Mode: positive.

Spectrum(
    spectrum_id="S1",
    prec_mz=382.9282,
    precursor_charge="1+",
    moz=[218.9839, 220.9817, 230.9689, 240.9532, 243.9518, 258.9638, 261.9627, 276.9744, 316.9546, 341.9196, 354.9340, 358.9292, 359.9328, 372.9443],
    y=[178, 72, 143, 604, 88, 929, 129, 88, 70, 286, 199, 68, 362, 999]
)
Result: Likely inorganic or metal-containing ion. Confidence 0.80. RT = 0.6 min

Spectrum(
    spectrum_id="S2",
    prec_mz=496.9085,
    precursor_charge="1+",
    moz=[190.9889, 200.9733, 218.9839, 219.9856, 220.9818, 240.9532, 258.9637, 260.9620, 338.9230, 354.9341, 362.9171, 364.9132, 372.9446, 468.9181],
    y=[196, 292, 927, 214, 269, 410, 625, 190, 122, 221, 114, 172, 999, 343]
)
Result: Likely inorganic or metal-containing ion. Confidence 0.80. RT = 0.6 min

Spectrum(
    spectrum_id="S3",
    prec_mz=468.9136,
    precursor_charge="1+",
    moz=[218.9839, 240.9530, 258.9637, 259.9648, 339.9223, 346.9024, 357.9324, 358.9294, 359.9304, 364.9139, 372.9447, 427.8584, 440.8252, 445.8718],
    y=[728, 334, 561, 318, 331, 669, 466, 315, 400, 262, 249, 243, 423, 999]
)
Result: Likely inorganic or metal-containing ion. Confidence 0.80. RT = 0.6 min

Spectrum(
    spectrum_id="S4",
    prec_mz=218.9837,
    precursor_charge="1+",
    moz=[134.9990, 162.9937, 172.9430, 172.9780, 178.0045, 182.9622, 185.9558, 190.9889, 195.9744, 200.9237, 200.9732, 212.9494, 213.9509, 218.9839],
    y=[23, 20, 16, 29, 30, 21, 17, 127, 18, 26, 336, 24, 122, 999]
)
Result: Likely inorganic or metal-containing ion. This scan alone may not settle the call. Confidence 0.78. RT = 0.6 min

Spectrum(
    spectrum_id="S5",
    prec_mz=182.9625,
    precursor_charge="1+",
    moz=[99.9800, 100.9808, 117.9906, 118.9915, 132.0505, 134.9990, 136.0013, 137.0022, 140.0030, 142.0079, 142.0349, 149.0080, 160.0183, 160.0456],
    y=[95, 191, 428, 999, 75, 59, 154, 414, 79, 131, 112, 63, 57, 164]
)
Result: Likely inorganic or metal-containing ion. This scan alone may not settle the call. Confidence 0.78. RT = 0.6 min

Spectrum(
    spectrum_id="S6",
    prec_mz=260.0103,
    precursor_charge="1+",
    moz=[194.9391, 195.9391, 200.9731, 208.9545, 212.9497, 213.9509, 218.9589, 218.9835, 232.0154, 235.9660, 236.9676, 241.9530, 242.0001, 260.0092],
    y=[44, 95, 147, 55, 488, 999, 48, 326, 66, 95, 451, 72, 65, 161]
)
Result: Likely inorganic or metal-containing ion. Confidence 0.80. RT = 0.6 min

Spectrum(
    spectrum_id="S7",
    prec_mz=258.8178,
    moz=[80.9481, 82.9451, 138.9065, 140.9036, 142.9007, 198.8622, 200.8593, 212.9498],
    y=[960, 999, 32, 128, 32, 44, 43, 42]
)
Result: Likely inorganic or metal-containing ion. Confidence 0.80. RT = 0.7 min

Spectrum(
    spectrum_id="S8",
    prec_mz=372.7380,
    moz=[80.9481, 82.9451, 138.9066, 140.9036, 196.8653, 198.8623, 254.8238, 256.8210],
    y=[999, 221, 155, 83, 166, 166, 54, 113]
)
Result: Likely inorganic or metal-containing ion. Confidence 0.80. RT = 0.7 min

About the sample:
Source given for the study: Ocean Environmental Samples
Mass spectrometer: Q Exactive
Study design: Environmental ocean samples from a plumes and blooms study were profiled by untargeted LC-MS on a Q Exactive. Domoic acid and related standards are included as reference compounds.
Method: Q Exactive LC-MS
Project: 220420 PlumesBlooms EnvMetabOrbi
